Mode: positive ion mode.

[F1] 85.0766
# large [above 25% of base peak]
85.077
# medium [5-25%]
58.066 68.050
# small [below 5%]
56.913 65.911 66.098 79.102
Formula candidates: C4H9N2+ (score 0.79, explains 59%). Top candidate: [M+H]+ of C4H8N2. Under C4H9N2+: peaks explained: 68.050 C4H6N+, 58.066 C3H8N+. Mass differences fit NH3 to 68.050, HCN to 58.066. Eluted at 1274 s.

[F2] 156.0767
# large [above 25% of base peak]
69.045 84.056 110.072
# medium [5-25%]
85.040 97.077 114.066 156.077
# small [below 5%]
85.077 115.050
Ion C6H10N3O2+, likely [M+H]+ of C6H9N3O2; structure open. Estimated probability 0.88. Eluted at 1274 s.
Peak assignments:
69.045 C3H5N2+ (loss of C3H5NO2)
84.056 C3H6N3+ (loss of C3H4O2)
85.040 C3H5N2O+ (loss of C3H5NO)
85.077 C4H9N2+ (loss of C2HNO2)
97.077 C5H9N2+ (loss of CHNO2)
110.072 C5H8N3+ (loss of CH2O2)
114.066 C4H8N3O+ (loss of C2H2O)
115.050 C4H7N2O2+ (loss of C2H3N)
156.077 precursor
Ranked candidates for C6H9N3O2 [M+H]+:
histidine, NC(Cc1c[nH]cn1)C(=O)O: 0.14
3-(1-Pyrazolyl)-alanine, NC(Cn1cccn1)C(=O)O: 0.07
2-(pyrazol-1-ylamino)propanoic acid, CC(Nn1cccn1)C(=O)O: 0.07
other: 0.72

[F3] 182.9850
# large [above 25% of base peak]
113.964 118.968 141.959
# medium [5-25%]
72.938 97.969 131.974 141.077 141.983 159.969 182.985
Probably not a sample metabolite as such: iron adduct ion, FeC5H7N2O2+. Estimated probability 0.93. Eluted at 1275 s.

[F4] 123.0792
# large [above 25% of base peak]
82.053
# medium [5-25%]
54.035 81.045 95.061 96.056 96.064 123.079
Fragments with one fitting formula: 96.056 C4H6N3+, 95.061 C5H7N2+, 81.045 C4H5N2+, 54.035 C3H4N+. Eluted at 1276 s.

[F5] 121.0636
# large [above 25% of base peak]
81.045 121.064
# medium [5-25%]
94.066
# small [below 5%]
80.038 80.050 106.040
Fragments with one fitting formula: 81.045 C4H5N2+, 80.050 C5H6N+. Eluted at 1276 s.

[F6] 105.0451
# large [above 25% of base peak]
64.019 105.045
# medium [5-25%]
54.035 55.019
Tentative composition C6H5N2+. Possibly formed in the source. Estimated probability 0.89. Eluted at 1276 s.
Peak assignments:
64.019 C4H2N+ (loss of C2H3N)
105.045 precursor

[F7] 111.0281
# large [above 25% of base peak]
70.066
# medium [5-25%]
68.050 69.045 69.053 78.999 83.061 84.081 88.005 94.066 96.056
Unknown. Eluted at 1277 s.

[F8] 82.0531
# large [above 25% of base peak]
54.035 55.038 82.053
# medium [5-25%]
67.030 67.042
Fragments with one fitting formula: 67.030 C3H3N2+, 54.035 C3H4N+. Eluted at 1277 s.

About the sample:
MS platform: Q Exactive
Sample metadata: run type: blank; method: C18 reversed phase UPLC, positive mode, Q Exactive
Dataset: Massive Cotton pos gutcontent faeces
